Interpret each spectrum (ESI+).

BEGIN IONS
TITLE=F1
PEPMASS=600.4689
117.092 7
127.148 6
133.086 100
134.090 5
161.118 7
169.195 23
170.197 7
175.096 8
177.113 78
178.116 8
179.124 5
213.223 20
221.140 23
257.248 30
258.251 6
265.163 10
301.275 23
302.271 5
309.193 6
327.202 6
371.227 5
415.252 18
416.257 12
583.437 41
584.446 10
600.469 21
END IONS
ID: [M+NH4]+ of C30H62O10; a weak lead is Polidocanol, CCCCCCCCCCCCOCCOCCOCCOCCOCCOCCOCCOCCOCCO or something close to it. Confidence 0.58. Elutes at 517 s.
Annotated peaks: 117.092 C6H13O2+; 127.148 C9H19+; 161.118 C8H17O3+; 169.195 C12H25+; 175.096 C8H15O4+; 213.223 C14H29O+; 221.140 C10H21O5+; 257.248 C16H33O2+; 265.163 C12H25O6+; 301.275 C18H37O3+; 302.271 C17H36NO3+; 327.202 C14H31O8+; 371.227 C16H35O9+; 415.252 C18H39O10+; 583.437 C30H63O10+; 600.469 C30H66NO10+ (precursor)
Chance of each structure for C30H62O10 [M+NH4]+: Polidocanol, CCCCCCCCCCCCOCCOCCOCCOCCOCCOCCOCCOCCOCCO, p=0.58; not listed, p=0.42

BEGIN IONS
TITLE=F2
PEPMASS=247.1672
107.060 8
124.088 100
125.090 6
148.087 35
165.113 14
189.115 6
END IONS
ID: Ion formula probably C12H19N6+. Confidence 0.74. Elutes at 856 s.
Annotated peaks: 107.060 C6H7N2+; 124.088 C6H10N3+; 148.087 C8H10N3+; 165.113 C8H13N4+; 189.115 C10H13N4+

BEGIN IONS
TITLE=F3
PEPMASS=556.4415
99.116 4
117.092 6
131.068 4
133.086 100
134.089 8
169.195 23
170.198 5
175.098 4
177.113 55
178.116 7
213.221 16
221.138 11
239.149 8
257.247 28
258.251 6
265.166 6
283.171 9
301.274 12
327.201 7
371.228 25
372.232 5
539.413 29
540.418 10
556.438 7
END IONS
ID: [M+NH4]+ of C28H58O9; a weak lead is Octaethylene glycol monododecyl ether, CCCCCCCCCCCCOCCOCCOCCOCCOCCOCCOCCOCCO or something close to it. Class: Organooxygen compounds. Confidence 0.60. Elutes at 518 s.
Annotated peaks: 99.116 C7H15+; 117.092 C6H13O2+; 131.068 C6H11O3+; 169.195 C12H25+; 175.098 C8H15O4+; 213.221 C14H29O+; 221.138 C10H21O5+; 239.149 C10H23O6+; 257.247 C16H33O2+; 265.166 C12H25O6+; 301.274 C18H37O3+; 327.201 C14H31O8+; 371.228 C16H35O9+; 539.413 C28H59O9+; 556.438 C28H62NO9+ (precursor)
Chance of each structure for C28H58O9 [M+NH4]+: Octaethylene glycol monododecyl ether, CCCCCCCCCCCCOCCOCCOCCOCCOCCOCCOCCOCCO, p=0.60; not listed, p=0.40

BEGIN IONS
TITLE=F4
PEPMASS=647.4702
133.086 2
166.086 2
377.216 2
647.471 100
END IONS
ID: C33H68NaO10+; most likely C33H68O10 as [M+Na]+. No structure assigned. A better scan would help confirm this. Confidence 0.72. Elutes at 595 s.
Annotated peaks: 377.216 C16H34NaO8+; 647.471 C33H68NaO10+ (precursor)
Chance of each structure for C33H68O10 [M+Na]+: CCCCCCCCCCCCCCCOCCOCCOCCOCCOCCOCCOCCOCCOCCO, p=0.17; CCCCCCCCCCCCOCC(C)OCC(C)OCC(C)OCCOCCOCCOCCOCCOCCO, p=0.07; CCCCCCCCCCCCCOCCOCCOCCOCCOCCOCCOCCOCCOCCOCC, p=0.06; not listed, p=0.70

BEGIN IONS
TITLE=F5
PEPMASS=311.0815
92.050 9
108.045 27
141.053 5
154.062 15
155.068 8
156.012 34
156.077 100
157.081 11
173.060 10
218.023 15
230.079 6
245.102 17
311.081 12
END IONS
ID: [M+H]+ of C12H14N4O4S, probably Sulfadimethoxine, COc1cc(NS(=O)(=O)c2ccc(N)cc2)nc(OC)n1. Class: Benzene and substituted derivatives. Confidence 0.78. Elutes at 284 s.
Annotated peaks: 92.050 C6H6N+; 108.045 C6H6NO+; 154.062 C6H8N3O2+; 156.012 C6H6NO2S+; 156.077 C6H10N3O2+; 218.023 C6H8N3O4S+; 245.102 C12H13N4O2+; 311.081 C12H15N4O4S+ (precursor)
Chance of each structure for C12H14N4O4S [M+H]+: Sulfadimethoxine, COc1cc(NS(=O)(=O)c2ccc(N)cc2)nc(OC)n1, p=0.78; sulphamoprine, COc1cc(OC)nc(NS(=O)(=O)c2ccc(N)cc2)n1, p=0.09; Sulfadoxine, COc1ncnc(NS(=O)(=O)c2ccc(N)cc2)c1OC, p=0.05; not listed, p=0.08

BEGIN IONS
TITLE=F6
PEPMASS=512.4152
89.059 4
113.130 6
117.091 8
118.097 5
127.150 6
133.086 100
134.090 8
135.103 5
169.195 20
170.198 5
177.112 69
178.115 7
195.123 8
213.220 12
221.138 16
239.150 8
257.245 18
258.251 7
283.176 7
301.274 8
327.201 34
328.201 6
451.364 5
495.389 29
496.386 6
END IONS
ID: [M+NH4]+ of C26H54O8; a weak lead is Dodecylheptaglycol, CCCCCCCCCCCCOCCOCCOCCOCCOCCOCCOCCO or something close to it. Confidence 0.64. Elutes at 520 s.
Annotated peaks: 89.059 C4H9O2+; 117.091 C6H13O2+; 135.103 C6H15O3+; 169.195 C12H25+; 195.123 C8H19O5+; 213.220 C14H29O+; 221.138 C10H21O5+; 239.150 C10H23O6+; 257.245 C16H33O2+; 283.176 C12H27O7+; 327.201 C14H31O8+; 451.364 C24H51O7+; 495.389 C26H55O8+; 496.386 C25H54NO8+
Chance of each structure for C26H54O8 [M+NH4]+: Dodecylheptaglycol, CCCCCCCCCCCCOCCOCCOCCOCCOCCOCCOCCO, p=0.64; not listed, p=0.36

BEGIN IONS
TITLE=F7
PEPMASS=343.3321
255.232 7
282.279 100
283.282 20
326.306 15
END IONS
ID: C20H43N2O2+; most likely C20H42N2O2 as [M+H]+. No structure assigned. Confidence 0.99. Elutes at 452 s.
Annotated peaks: 255.232 C16H31O2+; 282.279 C18H36NO+; 326.306 C20H40NO2+
Chance of each structure for C20H42N2O2 [M+H]+: N-[2-(2-hydroxyethylamino)ethyl]hexadecanamide, CCCCCCCCCCCCCCCC(=O)NCCNCCO, p=0.30; CCCCCCCCCCCCCCCC(=O)N(CCN)CCO (in silico), p=0.09; not listed, p=0.61

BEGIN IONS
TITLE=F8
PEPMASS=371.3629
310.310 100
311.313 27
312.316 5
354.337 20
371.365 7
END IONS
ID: C22H47N2O2+; most likely C22H46N2O2 as [M+H]+. No structure assigned. Confidence 0.99. Elutes at 495 s.
Annotated peaks: 310.310 C20H40NO+; 354.337 C22H44NO2+; 371.365 C22H47N2O2+ (precursor)
Chance of each structure for C22H46N2O2 [M+H]+: N-[2-(2-hydroxyethylamino)ethyl]octadecanamide, CCCCCCCCCCCCCCCCCC(=O)NCCNCCO, p=0.30; N-(2-aminoethyl)-N-(2-hydroxyethyl)octadecanamide, CCCCCCCCCCCCCCCCCC(=O)N(CCN)CCO, p=0.03; not listed, p=0.67

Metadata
Study organism: Homo sapiens
Acquired on: maXis
Material: child mattress dust
Health: no asthma
Title: Mattress Dust
